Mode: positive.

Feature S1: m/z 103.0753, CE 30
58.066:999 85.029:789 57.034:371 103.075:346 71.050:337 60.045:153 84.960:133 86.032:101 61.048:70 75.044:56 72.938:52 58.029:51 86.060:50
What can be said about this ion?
Best ion formula, uncertain: C5H11O2+. This ion alone may not settle the call. Some main peaks are unassigned, so the spectrum may be mixed. The spectrum may be mixed. Eluted at 0.2 min.

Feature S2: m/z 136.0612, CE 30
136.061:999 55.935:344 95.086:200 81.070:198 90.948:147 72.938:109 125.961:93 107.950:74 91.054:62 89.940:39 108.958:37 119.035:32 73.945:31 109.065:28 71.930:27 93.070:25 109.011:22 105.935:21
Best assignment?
Best ion formula, uncertain: C5H6N5+. The spectrum may be mixed. Eluted at 0.2 min.

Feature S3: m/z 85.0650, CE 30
67.055:999[C5H7+] 85.065:675[precursor] 57.034:502[C3H5O+] 57.070:375[C4H9+] 69.034:209[C4H5O+] 56.965:204 65.039:133 68.025:121 58.066:76 53.003:76 69.070:55 71.952:51 68.058:44
Identity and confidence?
Best ion formula, uncertain: C5H9O+. The spectrum may be mixed. Eluted at 0.2 min.
Structure candidates for C5H8O [M+H]+, most likely first: Ethyl vinyl ketone, C=CC(=O)CC, p=0.17 | 2,3-dimethylcyclopropan-1-one, CC1C(=O)C1C, p=0.09 | 4-Penten-2-one, C=CCC(C)=O, p=0.06 | [(1S,3R)-2-bicyclo[1.1.0]butanyl]methanol, OCC1C2CC12, p=0.06 | 5-methyl-2,3-dihydrofuran, CC1=CCCO1, p=0.04 | none of these, p=0.58

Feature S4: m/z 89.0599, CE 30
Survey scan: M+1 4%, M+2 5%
61.029:999[C2H5O2+] 72.081:40
What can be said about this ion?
Likely formula C4H8O2 ([M+H]+, ion C4H9O2+). Eluted at 0.2 min.
Structure candidates for C4H8O2 [M+H]+, most likely first: Ethyl acetate, CCOC(C)=O, p=0.41 | 2-methoxy-3-methyloxirane, COC1OC1C, p=0.05 | 2-methyloxetan-2-ol, CC1(O)CCO1, p=0.04 | none of these, p=0.50

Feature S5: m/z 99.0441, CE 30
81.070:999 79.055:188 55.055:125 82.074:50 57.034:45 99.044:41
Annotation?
Likely formula C5H6O2 ([M+H]+, ion C5H7O2+). Some main peaks are unassigned, so the spectrum may be mixed. The spectrum may be mixed. Eluted at 0.2 min.

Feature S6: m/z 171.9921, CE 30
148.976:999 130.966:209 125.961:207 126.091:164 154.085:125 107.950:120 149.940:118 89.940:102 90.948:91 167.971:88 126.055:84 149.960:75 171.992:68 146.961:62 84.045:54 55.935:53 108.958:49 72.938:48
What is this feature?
Reads as inorganic or metal-containing ion. Eluted at 0.2 min.

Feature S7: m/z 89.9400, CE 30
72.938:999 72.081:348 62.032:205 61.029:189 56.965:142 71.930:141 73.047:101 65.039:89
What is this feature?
Reads as inorganic or metal-containing ion. This scan alone may not settle the call. The spectrum may be mixed. Eluted at 0.2 min.

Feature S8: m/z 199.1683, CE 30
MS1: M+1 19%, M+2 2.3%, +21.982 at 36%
69.070:999[C5H9+] 111.117:751[C8H15+] 74.097:168 157.973:143 55.055:102[C4H7+] 83.086:86[C6H11+] 139.963:85 71.050:80[C4H7O+] 111.968:74 100.076:51 154.086:43 112.120:43 129.978:41 97.101:40[C7H13+]
What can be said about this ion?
Likely formula C12H22O2 ([M+H]+, ion C12H23O2+). Eluted at 0.2 min.

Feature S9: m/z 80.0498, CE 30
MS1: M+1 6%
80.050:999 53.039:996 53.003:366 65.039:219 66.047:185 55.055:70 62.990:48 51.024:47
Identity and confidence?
Mass differences fit HCN to 53.039. Low-mass fragments fit 65.039 C5H5+. No confident formula. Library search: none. Eluted at 0.2 min.

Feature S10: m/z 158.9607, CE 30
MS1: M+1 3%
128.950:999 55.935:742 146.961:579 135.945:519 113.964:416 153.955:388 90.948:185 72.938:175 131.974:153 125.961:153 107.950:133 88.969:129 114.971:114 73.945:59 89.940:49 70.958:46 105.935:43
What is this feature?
Reads as inorganic or metal-containing ion. Eluted at 0.2 min.

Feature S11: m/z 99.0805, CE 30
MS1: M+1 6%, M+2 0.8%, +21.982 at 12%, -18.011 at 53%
81.070:999[C6H9+] 99.080:194[precursor] 79.055:185 55.055:130[C4H7+] 82.074:53
Identity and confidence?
Likely formula C6H10O ([M+H]+, ion C6H11O+). Eluted at 0.2 min.
Structure candidates for C6H10O [M+H]+, most likely first: Cyclohexanone, O=C1CCCCC1, p=0.25 | 3-methylcyclopentanone, CC1CCC(=O)C1, p=0.08 | 4-hexen-3-one, CC=CC(=O)CC, p=0.07 | none of these, p=0.60

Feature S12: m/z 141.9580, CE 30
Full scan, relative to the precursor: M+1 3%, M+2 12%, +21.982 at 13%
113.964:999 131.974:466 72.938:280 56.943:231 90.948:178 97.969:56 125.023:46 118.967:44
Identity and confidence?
Reads as inorganic or metal-containing ion. Eluted at 0.2 min.

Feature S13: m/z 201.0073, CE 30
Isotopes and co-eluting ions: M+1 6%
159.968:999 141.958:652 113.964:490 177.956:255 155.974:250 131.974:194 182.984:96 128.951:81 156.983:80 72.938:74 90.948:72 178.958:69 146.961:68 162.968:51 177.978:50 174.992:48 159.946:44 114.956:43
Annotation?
Reads as inorganic or metal-containing ion. Eluted at 0.2 min.

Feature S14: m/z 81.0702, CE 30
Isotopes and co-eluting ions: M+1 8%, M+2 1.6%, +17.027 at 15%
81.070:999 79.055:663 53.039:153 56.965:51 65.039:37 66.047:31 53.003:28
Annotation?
Mass differences fit C2H4 to 53.039. Low-mass fragments fit 79.055 C6H7+. No confident formula. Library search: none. Eluted at 0.2 min.

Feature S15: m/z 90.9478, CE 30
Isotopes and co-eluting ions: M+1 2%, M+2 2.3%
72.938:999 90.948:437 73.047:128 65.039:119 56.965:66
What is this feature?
Mass differences fit H2O to 72.938. No confident formula. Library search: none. Eluted at 0.2 min.

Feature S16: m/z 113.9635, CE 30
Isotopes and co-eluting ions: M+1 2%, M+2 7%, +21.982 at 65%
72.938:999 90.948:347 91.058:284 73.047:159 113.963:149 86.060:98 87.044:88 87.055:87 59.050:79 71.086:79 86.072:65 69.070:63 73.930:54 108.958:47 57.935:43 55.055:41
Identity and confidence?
Reads as iron adduct ion (FeC2H4NO+). This scan alone may not settle the call. Eluted at 0.2 min.

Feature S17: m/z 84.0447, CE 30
84.045:999[precursor] 56.050:267[C3H6N+] 67.055:98 57.034:64[C3H5O+] 53.003:51[C3HO+] 57.070:46 56.965:12
Which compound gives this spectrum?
Likely formula C4H5NO ([M+H]+, ion C4H6NO+). The spectrum may be mixed. Eluted at 0.2 min.

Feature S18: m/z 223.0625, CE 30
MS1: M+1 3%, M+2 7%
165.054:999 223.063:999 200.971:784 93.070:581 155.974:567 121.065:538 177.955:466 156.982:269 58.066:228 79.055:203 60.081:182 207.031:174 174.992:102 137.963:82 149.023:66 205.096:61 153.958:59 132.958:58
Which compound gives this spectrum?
Low-mass fragments fit 121.065 C8H9O+, 93.070 C7H9+, 79.055 C6H7+. No confident formula. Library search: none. Eluted at 0.2 min.

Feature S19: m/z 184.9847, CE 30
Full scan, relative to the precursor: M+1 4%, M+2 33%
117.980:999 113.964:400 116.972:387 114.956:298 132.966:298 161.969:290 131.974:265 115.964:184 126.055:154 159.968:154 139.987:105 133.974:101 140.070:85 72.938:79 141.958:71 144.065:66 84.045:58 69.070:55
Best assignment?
Reads as inorganic or metal-containing ion. Eluted at 0.2 min.

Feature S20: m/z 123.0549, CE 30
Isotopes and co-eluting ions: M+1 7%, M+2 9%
123.055:999[precursor] 80.050:135[C5H6N+] 95.049:96 96.045:85[C5H6NO+] 112.039:30 81.070:26 79.055:26 67.055:14[C5H7+] 68.050:14[C4H6N+] 106.029:12[C6H4NO+] 95.086:9 96.081:7 105.045:7[C6H5N2+] 81.053:6
Which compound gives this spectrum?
[M+H]+ of C6H6N2O; a weak lead is Nicotinamide, NC(=O)c1cccnc1 or something close to it. Likely class: Pyridines and derivatives. Eluted at 0.2 min.
Structure candidates for C6H6N2O [M+H]+, most likely first: Nicotinamide, NC(=O)c1cccnc1, p=0.42 | none of these, p=0.58

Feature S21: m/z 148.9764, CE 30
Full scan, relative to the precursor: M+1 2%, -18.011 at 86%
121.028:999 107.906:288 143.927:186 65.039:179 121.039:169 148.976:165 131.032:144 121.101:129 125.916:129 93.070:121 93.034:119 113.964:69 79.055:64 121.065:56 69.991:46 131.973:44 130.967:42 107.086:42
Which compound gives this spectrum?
No confident formula. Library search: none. Eluted at 0.2 min.

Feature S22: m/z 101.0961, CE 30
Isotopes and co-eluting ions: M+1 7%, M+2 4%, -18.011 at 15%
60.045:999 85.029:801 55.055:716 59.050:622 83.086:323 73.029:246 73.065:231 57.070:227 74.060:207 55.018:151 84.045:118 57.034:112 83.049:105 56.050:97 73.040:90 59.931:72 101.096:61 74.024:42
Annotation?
The ion is C6H13O+. Eluted at 0.3 min.

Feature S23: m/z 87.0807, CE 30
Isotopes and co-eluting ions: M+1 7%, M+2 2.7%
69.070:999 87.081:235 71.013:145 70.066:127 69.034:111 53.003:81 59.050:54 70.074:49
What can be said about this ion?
Mass differences fit H2O to 69.070. Low-mass fragments fit 69.070 C5H9+. No confident formula. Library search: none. Eluted at 0.3 min.

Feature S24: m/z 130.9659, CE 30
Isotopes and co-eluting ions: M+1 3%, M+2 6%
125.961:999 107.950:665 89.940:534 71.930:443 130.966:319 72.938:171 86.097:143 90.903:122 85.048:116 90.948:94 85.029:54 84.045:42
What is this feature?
Reads as inorganic or metal-containing ion. Eluted at 0.3 min.

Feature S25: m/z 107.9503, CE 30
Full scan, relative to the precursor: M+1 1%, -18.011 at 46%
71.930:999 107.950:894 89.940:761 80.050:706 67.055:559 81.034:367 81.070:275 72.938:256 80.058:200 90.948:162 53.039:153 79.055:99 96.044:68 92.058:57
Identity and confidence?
Mass differences fit H2O to 89.940, 2 H2O to 71.930. No confident formula. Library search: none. Eluted at 0.3 min.

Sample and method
Species: Homo sapiens
Sample: method: positive mode, HSS T3 reversed phase; treatment: nicotinamide 10 mM for 6 h, then pyruvate deprivation; material: colorectal cancer cells; time: 72 h pyruvate deprivation; strain: RKO; genotype: wild-type
Dataset: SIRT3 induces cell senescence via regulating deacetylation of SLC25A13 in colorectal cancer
